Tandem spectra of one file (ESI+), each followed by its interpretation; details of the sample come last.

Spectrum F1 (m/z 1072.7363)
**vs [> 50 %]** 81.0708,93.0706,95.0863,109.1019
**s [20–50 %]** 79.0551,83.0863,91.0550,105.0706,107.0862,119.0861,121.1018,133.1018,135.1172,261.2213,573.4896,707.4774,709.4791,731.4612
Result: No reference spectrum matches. No formula scored well. Low-mass fragments fit 133.1018 C10H13+, 121.1018 C9H13+, 119.0861 C9H11+, 109.1019 C8H13+, 107.0862 C8H11+, 105.0706 C8H9+, 95.0863 C7H11+, 93.0706 C7H9+, 91.0550 C7H7+, 83.0863 C6H11+, 81.0708 C6H9+, 79.0551 C6H7+. tR 14.5 min.

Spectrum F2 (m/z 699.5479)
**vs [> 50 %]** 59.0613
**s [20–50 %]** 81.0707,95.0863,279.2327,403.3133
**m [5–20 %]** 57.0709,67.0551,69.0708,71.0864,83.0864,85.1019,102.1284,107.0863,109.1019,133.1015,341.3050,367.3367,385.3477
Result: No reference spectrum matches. No formula scored well. Low-mass fragments fit 109.1019 C8H13+, 107.0863 C8H11+, 102.1284 C6H16N+, 95.0863 C7H11+, 85.1019 C6H13+, 83.0864 C6H11+, 81.0707 C6H9+, 71.0864 C5H11+, 69.0708 C5H9+, 67.0551 C5H7+, 59.0613 C2H7N2+, 57.0709 C4H9+. tR 14.5 min.

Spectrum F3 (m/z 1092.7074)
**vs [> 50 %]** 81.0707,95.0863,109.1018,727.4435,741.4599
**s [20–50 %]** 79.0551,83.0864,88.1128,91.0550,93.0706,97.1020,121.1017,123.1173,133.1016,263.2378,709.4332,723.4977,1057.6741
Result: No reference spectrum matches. No formula scored well. Losses from the precursor: H2O + NH3 to 1057.6741. Low-mass fragments fit 133.1016 C10H13+, 123.1173 C9H15+, 121.1017 C9H13+, 109.1018 C8H13+, 97.1020 C7H13+, 95.0863 C7H11+, 93.0706 C7H9+, 91.0550 C7H7+, 88.1128 C5H14N+, 83.0864 C6H11+, 81.0707 C6H9+, 79.0551 C6H7+. tR 14.5 min.

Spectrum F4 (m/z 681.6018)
**vs [> 50 %]** 59.0613,95.0863 [C7H11+]
**s [20–50 %]** 57.0709 [C4H9+],67.0551 [C5H7+],71.0864 [C5H11+],81.0707 [C6H9+],85.1019 [C6H13+],88.1128,109.1020 [C8H13+],341.3051 [C21H41O3+],465.3929
**m [5–20 %]** 69.0707 [C5H9+],83.0864 [C6H11+],84.9121,97.1020 [C7H13+],135.1175 [C10H15+],159.1173 [C12H15+],367.3365 [C27H43+]
Result: Best ion formula, uncertain: C42H81O6+. tR 14.5 min.

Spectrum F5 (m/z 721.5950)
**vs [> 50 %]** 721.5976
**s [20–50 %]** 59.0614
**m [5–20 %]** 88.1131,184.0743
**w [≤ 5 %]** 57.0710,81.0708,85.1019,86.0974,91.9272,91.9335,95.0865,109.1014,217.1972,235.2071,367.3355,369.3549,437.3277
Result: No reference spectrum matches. Candidate ion formulas, none certain: C39H81N2O9+ (90% of fragment height). Low-mass fragments fit 95.0865 C7H11+, 88.1131 C5H14N+, 86.0974 C5H12N+, 81.0708 C6H9+, 59.0614 C2H7N2+, 57.0710 C4H9+. tR 14.5 min.

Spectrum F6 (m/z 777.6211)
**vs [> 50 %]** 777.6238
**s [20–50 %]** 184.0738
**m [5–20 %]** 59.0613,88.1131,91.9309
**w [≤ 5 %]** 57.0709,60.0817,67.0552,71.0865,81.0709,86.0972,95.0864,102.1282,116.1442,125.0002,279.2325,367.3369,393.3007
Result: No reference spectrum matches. No formula scored well. Low-mass fragments fit 116.1442 C7H18N+, 95.0864 C7H11+, 88.1131 C5H14N+, 86.0972 C5H12N+, 81.0709 C6H9+, 71.0865 C5H11+, 67.0552 C5H7+, 59.0613 C2H7N2+, 57.0709 C4H9+. tR 14.5 min.

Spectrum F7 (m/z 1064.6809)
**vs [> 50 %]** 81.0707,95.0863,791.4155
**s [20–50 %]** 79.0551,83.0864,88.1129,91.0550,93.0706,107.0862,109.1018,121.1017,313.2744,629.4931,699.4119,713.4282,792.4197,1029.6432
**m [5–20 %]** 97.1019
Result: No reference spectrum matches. No formula scored well. Low-mass fragments fit 121.1017 C9H13+, 109.1018 C8H13+, 107.0862 C8H11+, 97.1019 C7H13+, 95.0863 C7H11+, 93.0706 C7H9+, 91.0550 C7H7+, 88.1129 C5H14N+, 83.0864 C6H11+, 81.0707 C6H9+, 79.0551 C6H7+. tR 14.5 min.

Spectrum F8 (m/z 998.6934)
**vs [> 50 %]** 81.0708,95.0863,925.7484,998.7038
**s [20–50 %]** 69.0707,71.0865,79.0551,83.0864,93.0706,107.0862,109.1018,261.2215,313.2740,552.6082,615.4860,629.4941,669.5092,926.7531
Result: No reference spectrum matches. No formula scored well. Low-mass fragments fit 109.1018 C8H13+, 107.0862 C8H11+, 95.0863 C7H11+, 93.0706 C7H9+, 83.0864 C6H11+, 81.0708 C6H9+, 79.0551 C6H7+, 71.0865 C5H11+, 69.0707 C5H9+. tR 14.5 min.

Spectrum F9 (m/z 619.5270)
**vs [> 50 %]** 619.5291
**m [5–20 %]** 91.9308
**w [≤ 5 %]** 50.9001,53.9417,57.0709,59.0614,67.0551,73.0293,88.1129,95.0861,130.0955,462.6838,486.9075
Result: The ion is C37H72NaO5+. This ion alone may not settle the call. tR 14.6 min.

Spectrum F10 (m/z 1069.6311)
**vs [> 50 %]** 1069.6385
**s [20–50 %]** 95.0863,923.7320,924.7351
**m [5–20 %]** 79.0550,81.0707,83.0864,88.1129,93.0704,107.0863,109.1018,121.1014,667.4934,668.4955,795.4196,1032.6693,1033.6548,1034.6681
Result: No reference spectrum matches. No formula scored well. Losses from the precursor: HCl to 1033.6548. Low-mass fragments fit 109.1018 C8H13+, 107.0863 C8H11+, 95.0863 C7H11+, 93.0704 C7H9+, 88.1129 C5H14N+, 83.0864 C6H11+, 81.0707 C6H9+, 79.0550 C6H7+. tR 14.6 min.

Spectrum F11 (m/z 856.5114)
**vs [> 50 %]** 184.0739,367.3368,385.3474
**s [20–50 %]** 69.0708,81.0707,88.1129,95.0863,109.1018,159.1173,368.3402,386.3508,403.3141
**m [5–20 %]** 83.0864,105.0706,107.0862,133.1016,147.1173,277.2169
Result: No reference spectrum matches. No formula scored well. Low-mass fragments fit 133.1016 C10H13+, 109.1018 C8H13+, 107.0862 C8H11+, 105.0706 C8H9+, 95.0863 C7H11+, 88.1129 C5H14N+, 83.0864 C6H11+, 81.0707 C6H9+, 69.0708 C5H9+. tR 14.6 min.

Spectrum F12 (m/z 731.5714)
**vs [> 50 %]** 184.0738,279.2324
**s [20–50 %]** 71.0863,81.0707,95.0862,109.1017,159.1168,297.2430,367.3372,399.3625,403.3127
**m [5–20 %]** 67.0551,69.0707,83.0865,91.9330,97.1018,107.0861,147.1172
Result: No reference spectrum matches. Candidate ion formulas, none certain: C40H80N2O7P+ (96% of fragment height). Low-mass fragments fit 109.1017 C8H13+, 107.0861 C8H11+, 97.1018 C7H13+, 95.0862 C7H11+, 83.0865 C6H11+, 81.0707 C6H9+, 71.0863 C5H11+, 69.0707 C5H9+, 67.0551 C5H7+. tR 14.6 min.

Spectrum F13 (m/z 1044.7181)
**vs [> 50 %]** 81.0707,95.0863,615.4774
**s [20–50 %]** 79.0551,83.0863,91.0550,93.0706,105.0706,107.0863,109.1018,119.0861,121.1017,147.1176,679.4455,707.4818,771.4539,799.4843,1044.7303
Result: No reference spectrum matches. No formula scored well. Low-mass fragments fit 147.1176 C11H15+, 121.1017 C9H13+, 119.0861 C9H11+, 109.1018 C8H13+, 107.0863 C8H11+, 105.0706 C8H9+, 95.0863 C7H11+, 93.0706 C7H9+, 91.0550 C7H7+, 83.0863 C6H11+, 81.0707 C6H9+, 79.0551 C6H7+. tR 14.6 min.

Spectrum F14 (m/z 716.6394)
**vs [> 50 %]** 71.0864 [C5H11+],95.0863 [C7H11+],341.3058 [C21H41O3+],415.3428 [C24H47O5+],681.6042 [C42H81O6+]
**s [20–50 %]** 57.0345 [C3H5O+],57.0708 [C4H9+],67.0551 [C5H7+],69.0708 [C5H9+],75.0448 [C3H7O2+],81.0707 [C6H9+],83.0864 [C6H11+],85.1019 [C6H13+],97.1019 [C7H13+],109.1018 [C8H13+]
**m [5–20 %]** 123.1172 [C9H15+],607.5662 [C39H75O4+],682.6088
Result: Tentatively CCCCCCCCCCCCCCCCCC(=O)OCC(O)COCC(CO)OC(=O)CCCCCCCCCCCCCCCCC or a related isomer (C42H82O7, [M+NH4]+). Class: Glycerolipids. tR 14.6 min.
Possible structures for C42H82O7 [M+NH4]+ (probability): 0.09 CCCCCCCCCCCCCCCCCC(=O)OCC(O)COCC(O)COC(=O)CCCCCCCCCCCCCCCCC; 0.07 CCCCCCCCCCCCCCCCCC(=O)OCC(COCC(O)CO)OC(=O)CCCCCCCCCCCCCCCCC; 0.05 CCCCCCCCCCCCCCCCCC(=O)OCC(O)COCC(CO)OC(=O)CCCCCCCCCCCCCCCCC; 0.03 CCCCCCCCCCCCCCCCCC(=O)OC(CO)COCC(CO)OC(=O)CCCCCCCCCCCCCCCCC; 0.76 not listed

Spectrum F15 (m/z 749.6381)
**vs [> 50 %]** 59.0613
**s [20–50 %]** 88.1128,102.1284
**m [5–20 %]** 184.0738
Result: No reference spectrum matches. No formula scored well. Low-mass fragments fit 102.1284 C6H16N+, 88.1128 C5H14N+, 59.0613 C2H7N2+. tR 14.6 min.

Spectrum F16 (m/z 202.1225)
**vs [> 50 %]** 202.1231 [C13H16NO+ (precursor)]
**s [20–50 %]** 174.0917 [C11H12NO+]
**w [≤ 5 %]** 175.0954
Result: [M+H]+ of C13H15NO; best candidate, uncertain: 6-ethoxy-2,4-dimethylquinoline, CCOc1ccc2nc(C)cc(C)c2c1. tR 14.6 min.
Possible structures for C13H15NO [M+H]+ (probability): 0.66 6-ethoxy-2,4-dimethylquinoline, CCOc1ccc2nc(C)cc(C)c2c1; 0.34 not listed

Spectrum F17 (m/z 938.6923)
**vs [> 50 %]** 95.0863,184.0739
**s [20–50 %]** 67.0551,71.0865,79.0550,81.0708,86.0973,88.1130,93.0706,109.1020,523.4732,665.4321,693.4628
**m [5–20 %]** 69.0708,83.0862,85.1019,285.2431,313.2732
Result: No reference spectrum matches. No formula scored well. Low-mass fragments fit 109.1020 C8H13+, 95.0863 C7H11+, 93.0706 C7H9+, 88.1130 C5H14N+, 86.0973 C5H12N+, 85.1019 C6H13+, 83.0862 C6H11+, 81.0708 C6H9+, 79.0550 C6H7+, 71.0865 C5H11+, 69.0708 C5H9+, 67.0551 C5H7+. tR 14.6 min.

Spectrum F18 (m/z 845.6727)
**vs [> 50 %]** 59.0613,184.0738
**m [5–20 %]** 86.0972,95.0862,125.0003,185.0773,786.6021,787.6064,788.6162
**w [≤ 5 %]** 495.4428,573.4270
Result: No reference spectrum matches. No formula scored well. Low-mass fragments fit 95.0862 C7H11+, 86.0972 C5H12N+, 59.0613 C2H7N2+. tR 14.6 min.

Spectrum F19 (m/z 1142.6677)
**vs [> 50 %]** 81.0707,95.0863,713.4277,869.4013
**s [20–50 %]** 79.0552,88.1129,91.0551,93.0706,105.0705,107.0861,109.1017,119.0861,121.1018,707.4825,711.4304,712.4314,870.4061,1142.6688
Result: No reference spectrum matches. No formula scored well. Low-mass fragments fit 121.1018 C9H13+, 119.0861 C9H11+, 109.1017 C8H13+, 107.0861 C8H11+, 105.0705 C8H9+, 95.0863 C7H11+, 93.0706 C7H9+, 91.0551 C7H7+, 88.1129 C5H14N+, 81.0707 C6H9+, 79.0552 C6H7+. tR 14.6 min.

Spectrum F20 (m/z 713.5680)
**vs [> 50 %]** 713.5709 [C43H78NaO6+ (precursor)]
**s [20–50 %]** 81.0706 [C6H9+],95.0862 [C7H11+],369.3520
**m [5–20 %]** 57.0709 [C4H9+],59.0613,67.0551 [C5H7+],71.0864 [C5H11+],74.0972,85.1021 [C6H13+],88.1129,91.9286,97.1021 [C7H13+],109.1019 [C8H13+],129.0552 [C6H9O3+],147.1169 [C11H15+],161.1329 [C12H17+],341.3060 [C21H41O3+]
Result: Best ion formula, uncertain: C43H78NaO6+. tR 14.6 min.

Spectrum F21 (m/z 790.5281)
**vs [> 50 %]** 184.0738
**s [20–50 %]** 385.3470 [C27H45O+]
**m [5–20 %]** 59.0613,81.0707 [C6H9+],86.0972 [C5H12N+],95.0863 [C7H11+],105.0704 [C8H9+],109.1018 [C8H13+],125.0002 [C2H6O4P+],159.1172 [C12H15+],185.0773,186.0781,279.2325 [C18H31O2+],351.2509,367.3368 [C27H43+],368.3401,386.3515,403.3140
Result: Best ion formula, uncertain: C41H77NO11P+. tR 14.7 min.
Possible structures for C41H77NO11P [M+H]+ (probability): 0.10 CCCCCCCCCCCCCCC(=O)OCC(COP(=O)(O)OCC[N+](C)(C)C)OC(=O)CC=CCC1C(O)CC(O)C1C=CC(O)CCCCC; 0.08 CCCCCCCCCCCCCCC(=O)OC(COC(=O)CC=CCC1C(O)CC(O)C1C=CC(O)CCCCC)COP(=O)(O)OCC[N+](C)(C)C; 0.05 CCCCCCCCCCCCCCCC(=O)OCC(COP(=O)(O)OCC[N+](C)(C)C)OC(=O)CCCCCCCC(C=CC=O)OC1CCCCO1; 0.77 not listed

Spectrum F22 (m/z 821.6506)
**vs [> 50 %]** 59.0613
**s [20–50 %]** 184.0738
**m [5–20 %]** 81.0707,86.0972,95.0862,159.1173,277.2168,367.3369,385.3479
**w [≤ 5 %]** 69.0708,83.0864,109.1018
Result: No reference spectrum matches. No formula scored well. Low-mass fragments fit 95.0862 C7H11+, 86.0972 C5H12N+, 81.0707 C6H9+, 59.0613 C2H7N2+. tR 14.7 min.

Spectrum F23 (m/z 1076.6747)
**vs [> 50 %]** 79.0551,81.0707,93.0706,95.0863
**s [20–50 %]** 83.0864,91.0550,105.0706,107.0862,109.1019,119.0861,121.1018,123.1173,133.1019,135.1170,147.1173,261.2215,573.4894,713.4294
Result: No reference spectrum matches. No formula scored well. Low-mass fragments fit 133.1019 C10H13+, 123.1173 C9H15+, 121.1018 C9H13+, 119.0861 C9H11+, 109.1019 C8H13+, 107.0862 C8H11+, 105.0706 C8H9+, 95.0863 C7H11+, 93.0706 C7H9+, 91.0550 C7H7+, 83.0864 C6H11+, 81.0707 C6H9+, 79.0551 C6H7+. tR 14.7 min.

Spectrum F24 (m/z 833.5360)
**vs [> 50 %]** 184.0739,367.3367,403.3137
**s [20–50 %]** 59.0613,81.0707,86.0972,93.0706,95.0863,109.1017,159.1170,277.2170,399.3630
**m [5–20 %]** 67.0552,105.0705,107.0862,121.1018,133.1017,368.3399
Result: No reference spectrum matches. No formula scored well. Low-mass fragments fit 133.1017 C10H13+, 121.1018 C9H13+, 109.1017 C8H13+, 107.0862 C8H11+, 105.0705 C8H9+, 95.0863 C7H11+, 93.0706 C7H9+, 86.0972 C5H12N+, 81.0707 C6H9+, 67.0552 C5H7+, 59.0613 C2H7N2+. tR 14.7 min.

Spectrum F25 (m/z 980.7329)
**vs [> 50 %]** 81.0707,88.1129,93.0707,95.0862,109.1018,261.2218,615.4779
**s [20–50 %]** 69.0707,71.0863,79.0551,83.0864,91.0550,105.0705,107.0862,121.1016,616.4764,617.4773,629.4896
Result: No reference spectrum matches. No formula scored well. Low-mass fragments fit 121.1016 C9H13+, 109.1018 C8H13+, 107.0862 C8H11+, 105.0705 C8H9+, 95.0862 C7H11+, 93.0707 C7H9+, 91.0550 C7H7+, 88.1129 C5H14N+, 83.0864 C6H11+, 81.0707 C6H9+, 79.0551 C6H7+, 71.0863 C5H11+, 69.0707 C5H9+. tR 14.7 min.

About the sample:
Organism or sample type: Homo sapiens
Instrument: Q-Exactive
Preparation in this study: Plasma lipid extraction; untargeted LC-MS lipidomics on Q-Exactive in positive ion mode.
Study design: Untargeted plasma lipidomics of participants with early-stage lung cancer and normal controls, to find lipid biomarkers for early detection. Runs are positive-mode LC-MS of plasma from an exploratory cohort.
Material: plasma
Method: positive mode LC-MS, Q-Exactive
Clinical group: normal control
Study: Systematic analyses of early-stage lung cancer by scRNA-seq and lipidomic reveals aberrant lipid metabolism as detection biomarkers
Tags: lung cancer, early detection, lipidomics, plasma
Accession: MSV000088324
